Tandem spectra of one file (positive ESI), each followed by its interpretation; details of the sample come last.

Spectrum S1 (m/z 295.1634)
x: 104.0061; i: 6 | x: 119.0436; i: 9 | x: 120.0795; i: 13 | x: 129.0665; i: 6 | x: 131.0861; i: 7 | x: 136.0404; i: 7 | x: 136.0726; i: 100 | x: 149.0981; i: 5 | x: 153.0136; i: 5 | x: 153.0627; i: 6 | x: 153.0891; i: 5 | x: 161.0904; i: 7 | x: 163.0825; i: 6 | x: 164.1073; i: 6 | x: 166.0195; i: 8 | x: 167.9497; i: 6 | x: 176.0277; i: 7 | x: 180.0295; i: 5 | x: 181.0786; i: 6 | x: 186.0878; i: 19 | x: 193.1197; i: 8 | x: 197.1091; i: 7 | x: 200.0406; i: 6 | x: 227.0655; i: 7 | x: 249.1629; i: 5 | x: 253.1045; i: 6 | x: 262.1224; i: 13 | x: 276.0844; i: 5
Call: C15H23N2O4+; most likely C15H22N2O4 as [M+H]+. No structure assigned. A better scan would help confirm this. Estimated probability 0.79. Elutes at 1.5 min.

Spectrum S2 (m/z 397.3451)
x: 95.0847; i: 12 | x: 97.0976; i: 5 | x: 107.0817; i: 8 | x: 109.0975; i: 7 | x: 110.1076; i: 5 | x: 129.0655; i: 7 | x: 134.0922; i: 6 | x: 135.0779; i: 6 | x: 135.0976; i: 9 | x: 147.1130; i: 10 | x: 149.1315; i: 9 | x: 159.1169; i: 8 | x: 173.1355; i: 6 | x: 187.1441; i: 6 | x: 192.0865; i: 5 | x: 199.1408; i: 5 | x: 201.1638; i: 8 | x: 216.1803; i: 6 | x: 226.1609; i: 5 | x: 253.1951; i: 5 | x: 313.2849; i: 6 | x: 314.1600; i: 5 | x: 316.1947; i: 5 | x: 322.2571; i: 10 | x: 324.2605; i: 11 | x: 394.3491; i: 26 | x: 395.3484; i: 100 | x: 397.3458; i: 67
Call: Small ions: 159.1169 C12H15+, 149.1315 C11H17+, 147.1130 C6H15N2O2+, 129.0655 C5H9N2O2+, 107.0817 C3H11N2O2+, 95.0847 C7H11+. Elutes at 9.0 min.

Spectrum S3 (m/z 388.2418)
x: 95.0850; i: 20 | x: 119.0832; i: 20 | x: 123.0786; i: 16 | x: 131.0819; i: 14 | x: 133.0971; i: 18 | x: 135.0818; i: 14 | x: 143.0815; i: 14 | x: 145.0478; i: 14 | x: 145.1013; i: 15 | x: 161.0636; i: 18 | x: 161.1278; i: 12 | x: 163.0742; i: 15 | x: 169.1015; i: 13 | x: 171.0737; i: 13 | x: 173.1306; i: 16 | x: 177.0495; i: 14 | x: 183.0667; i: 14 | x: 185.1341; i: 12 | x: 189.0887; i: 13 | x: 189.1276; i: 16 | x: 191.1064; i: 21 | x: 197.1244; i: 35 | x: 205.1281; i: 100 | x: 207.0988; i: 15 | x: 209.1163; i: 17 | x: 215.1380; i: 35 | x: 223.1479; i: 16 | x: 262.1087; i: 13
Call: Small ions: 169.1015 C13H13+, 145.1013 C11H13+, 143.0815 C6H11N2O2+, 133.0971 C5H13N2O2+, 95.0850 C7H11+. Elutes at 3.5 min.

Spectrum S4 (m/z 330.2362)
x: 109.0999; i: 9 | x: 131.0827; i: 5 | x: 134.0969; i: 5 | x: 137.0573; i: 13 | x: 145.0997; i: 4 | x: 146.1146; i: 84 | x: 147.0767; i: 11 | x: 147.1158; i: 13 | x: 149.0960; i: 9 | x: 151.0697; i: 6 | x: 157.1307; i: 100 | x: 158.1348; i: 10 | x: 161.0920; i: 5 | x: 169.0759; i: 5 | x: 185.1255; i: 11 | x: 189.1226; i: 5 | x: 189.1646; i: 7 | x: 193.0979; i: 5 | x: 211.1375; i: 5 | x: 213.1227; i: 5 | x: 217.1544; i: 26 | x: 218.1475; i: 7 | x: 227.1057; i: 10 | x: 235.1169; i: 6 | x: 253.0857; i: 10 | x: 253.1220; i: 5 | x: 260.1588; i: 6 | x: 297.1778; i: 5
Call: Best ion formula, uncertain: C16H32N3O4+. A better scan would help confirm this. Elutes at 3.4 min.

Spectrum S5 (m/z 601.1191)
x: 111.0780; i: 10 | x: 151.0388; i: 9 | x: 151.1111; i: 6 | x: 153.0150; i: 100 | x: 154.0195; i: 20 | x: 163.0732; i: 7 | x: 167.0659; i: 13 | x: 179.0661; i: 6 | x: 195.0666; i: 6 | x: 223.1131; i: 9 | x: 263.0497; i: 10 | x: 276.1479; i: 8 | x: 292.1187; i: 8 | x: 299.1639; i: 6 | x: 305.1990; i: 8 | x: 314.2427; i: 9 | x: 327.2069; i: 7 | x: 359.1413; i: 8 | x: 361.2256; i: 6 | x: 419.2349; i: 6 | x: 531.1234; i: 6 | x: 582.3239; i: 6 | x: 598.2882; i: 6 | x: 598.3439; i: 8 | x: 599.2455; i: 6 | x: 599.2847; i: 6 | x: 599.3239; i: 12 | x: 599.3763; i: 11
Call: Fragments: 151.1111 C10H15O+, 151.0388 C8H7O3+. Best ion formula, uncertain: C28H25O15+. Much of the strong signal is not assigned to this ion. Elutes at 3.8 min.

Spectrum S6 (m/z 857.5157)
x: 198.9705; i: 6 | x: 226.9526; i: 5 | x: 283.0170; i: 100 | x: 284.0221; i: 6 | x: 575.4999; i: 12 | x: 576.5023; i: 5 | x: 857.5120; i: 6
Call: Best ion formula, uncertain: C43H79NaO13P+. Elutes at 12.2 min.

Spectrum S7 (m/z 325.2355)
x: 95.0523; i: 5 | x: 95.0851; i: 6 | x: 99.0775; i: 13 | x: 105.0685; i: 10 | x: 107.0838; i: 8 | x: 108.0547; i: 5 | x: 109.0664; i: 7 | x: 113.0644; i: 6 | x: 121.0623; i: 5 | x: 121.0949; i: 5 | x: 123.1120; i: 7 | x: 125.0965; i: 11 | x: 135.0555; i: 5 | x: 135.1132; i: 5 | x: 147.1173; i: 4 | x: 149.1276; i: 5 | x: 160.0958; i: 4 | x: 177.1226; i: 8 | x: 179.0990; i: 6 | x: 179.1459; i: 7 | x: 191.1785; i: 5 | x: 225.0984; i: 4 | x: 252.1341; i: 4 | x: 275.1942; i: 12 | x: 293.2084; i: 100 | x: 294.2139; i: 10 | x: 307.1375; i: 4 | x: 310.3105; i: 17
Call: Best ion formula, uncertain: C19H33O4+. A better scan would help confirm this. Elutes at 6.5 min.

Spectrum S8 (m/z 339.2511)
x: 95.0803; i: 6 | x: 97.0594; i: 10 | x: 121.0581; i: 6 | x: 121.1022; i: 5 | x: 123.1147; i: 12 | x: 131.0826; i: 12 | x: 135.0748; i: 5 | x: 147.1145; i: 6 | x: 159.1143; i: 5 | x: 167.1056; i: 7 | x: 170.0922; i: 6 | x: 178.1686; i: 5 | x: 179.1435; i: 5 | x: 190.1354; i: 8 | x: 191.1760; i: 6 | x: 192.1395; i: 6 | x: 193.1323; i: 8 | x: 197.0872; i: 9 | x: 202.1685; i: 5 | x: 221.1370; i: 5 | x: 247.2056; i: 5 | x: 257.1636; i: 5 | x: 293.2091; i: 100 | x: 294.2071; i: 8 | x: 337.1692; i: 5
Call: Composition C20H35O4+; not identified further. A better scan would help confirm this. Elutes at 6.9 min.

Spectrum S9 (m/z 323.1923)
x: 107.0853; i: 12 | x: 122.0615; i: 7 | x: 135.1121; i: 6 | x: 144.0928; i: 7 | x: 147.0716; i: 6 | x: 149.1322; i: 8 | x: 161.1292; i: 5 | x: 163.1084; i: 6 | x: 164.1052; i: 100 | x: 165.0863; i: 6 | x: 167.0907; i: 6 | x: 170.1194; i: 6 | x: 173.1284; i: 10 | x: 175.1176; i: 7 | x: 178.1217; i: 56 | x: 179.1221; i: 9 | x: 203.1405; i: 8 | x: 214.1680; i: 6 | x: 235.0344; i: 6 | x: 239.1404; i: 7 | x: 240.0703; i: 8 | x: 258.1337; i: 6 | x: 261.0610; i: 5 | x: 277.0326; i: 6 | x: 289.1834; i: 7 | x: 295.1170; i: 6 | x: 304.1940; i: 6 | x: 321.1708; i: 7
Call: Small ions: 173.1284 C8H17N2O2+, 149.1322 C11H17+, 135.1121 C5H15N2O2+, 107.0853 C8H11+. Elutes at 4.3 min.

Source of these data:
Sample origin: Atta texana
Mass spectrometer: maXis
Study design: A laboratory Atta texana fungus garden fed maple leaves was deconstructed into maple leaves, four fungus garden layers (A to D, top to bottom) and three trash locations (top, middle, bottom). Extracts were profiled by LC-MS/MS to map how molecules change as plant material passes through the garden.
Sample metadata: method: C18 reversed phase LC, maXis Q-TOF, ESI positive; material: fungus garden; setting: fungus garden layer A; extract: dichloromethane-methanol (2:1)
Dataset: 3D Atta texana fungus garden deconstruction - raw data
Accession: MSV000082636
